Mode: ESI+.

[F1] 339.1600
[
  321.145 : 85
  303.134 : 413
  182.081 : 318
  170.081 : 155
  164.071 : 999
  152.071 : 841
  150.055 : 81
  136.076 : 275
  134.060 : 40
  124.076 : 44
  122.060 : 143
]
Small ions: 152.071 C8H10NO2+, 136.076 C8H10NO+. Commonly read as 136.076 (tyrosine immonium), though other structures fit. Elutes at 1.5 min.

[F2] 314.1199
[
  314.122 : 293 [C12H21NNaO7+ precursor]
  203.053 : 999 [C6H12NaO6+]
  153.041 : 109
  152.107 : 73 [C9H14NO+]
  135.102 : 103 [C6H15O3+]
  135.065 : 77 [C5H11O4+]
  134.058 : 173 [C6H9NNaO+]
  117.091 : 94 [C6H13O2+]
  117.055 : 98 [C5H9O3+]
  89.060 : 190 [C4H9O2+]
]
Best ion formula, uncertain: C12H21NNaO7+. Another ion of the same compound would help confirm this. Estimated probability 0.73. Elutes at 0.5 min.

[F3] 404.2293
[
  207.138 : 699 [C13H19O2+]
  191.143 : 731 [C13H19O+]
  189.128 : 394 [C13H17O+]
  173.133 : 57 [C13H17+]
  165.128 : 154 [C11H17O+]
  163.112 : 145 [C11H15O+]
  149.133 : 124 [C11H17+]
  147.117 : 303 [C11H15+]
  135.080 : 47 [C9H11O+]
  133.101 : 59 [C10H13+]
  133.065 : 323 [C9H9O+]
  123.081 : 198 [C8H11O+]
  121.101 : 137 [C9H13+]
  119.086 : 70 [C9H11+]
  107.086 : 999 [C8H11+]
  105.070 : 55 [C8H9+]
  91.054 : 45 [C7H7+]
  85.029 : 60 [C4H5O2+]
  83.049 : 88 [C5H7O+]
]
Ion C19H34NO8+, likely [M+NH4]+ of C19H30O8; structure open. Estimated probability 0.81. Elutes at 2.2 min.

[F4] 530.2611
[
  272.113 : 61 [C12H18NO6+]
  254.102 : 54 [C12H16NO5+]
  146.081 : 136 [C6H12NO3+]
  128.071 : 590 [C6H10NO2+]
  111.044 : 88 [C6H7O2+]
  109.029 : 111 [C6H5O2+]
  100.076 : 115 [C5H10NO+]
  86.060 : 999 [C4H8NO+]
]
Best ion formula, uncertain: C26H36N5O7+. Estimated probability 0.51. Elutes at 2.1 min.

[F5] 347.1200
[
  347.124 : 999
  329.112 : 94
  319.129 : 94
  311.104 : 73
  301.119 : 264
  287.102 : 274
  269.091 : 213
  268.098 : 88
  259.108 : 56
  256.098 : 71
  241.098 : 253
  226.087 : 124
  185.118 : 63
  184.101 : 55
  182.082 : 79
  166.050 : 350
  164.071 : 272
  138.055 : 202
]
Likely calcium adduct ion: CaC17H24N2OCl+. Estimated probability 0.52. Elutes at 2.1 min.

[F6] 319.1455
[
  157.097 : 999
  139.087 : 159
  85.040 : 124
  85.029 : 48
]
Small ions: 157.097 C7H13N2O2+, 85.040 C3H5N2O+. Ranked ion formulas (unconfirmed): C20H19N2O2+, score 0.21. Elutes at 0.7 min.

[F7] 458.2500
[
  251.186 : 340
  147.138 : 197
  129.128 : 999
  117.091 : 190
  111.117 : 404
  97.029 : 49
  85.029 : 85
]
Small ions: 147.138 C8H19O2+, 129.128 C8H17O+, 117.091 C6H13O2+, 111.117 C8H15+, 85.029 C4H5O2+. Elutes at 2.1 min.

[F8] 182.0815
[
  182.081 : 999 [C9H12NO3+ precursor]
  167.057 : 47 [C8H9NO3+•]
  165.091 : 33
  165.053 : 15
  164.108 : 24
  164.070 : 167 [C9H10NO2+ loss of H2O]
  154.086 : 56 [C8H12NO2+ loss of CO]
  153.079 : 55 [C8H11NO2+•]
  140.070 : 15
  139.983 : 46
  138.055 : 84 [C7H8NO2+ loss of C2H4O]
  137.096 : 61
  136.076 : 86 [C8H10NO+ loss of CH2O2]
  124.077 : 17
  123.080 : 18 [C8H11O+ loss of CHNO2]
  122.060 : 110 [C7H8NO+ loss of C2H4O2]
  121.102 : 18
  116.967 : 14
  109.101 : 19
  108.081 : 13 [C7H10N+ loss of C2H2O3]
  94.065 : 21 [C6H8N+ loss of C3H4O3]
  93.127 : 13
]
Ion C9H12NO3+, likely [M+H]+ of C9H11NO3; structure open. Estimated probability 0.71. Elutes at 1.7 min.

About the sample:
Source: Cucumis melo (melon)
Mass spectrometer: Q Exactive
Sample: treatment: Bacillus subtilis 3610 alone; time: 5 days; material: leaves
Data set: bacterized leaves
Keywords: Leaves changes after bacterization
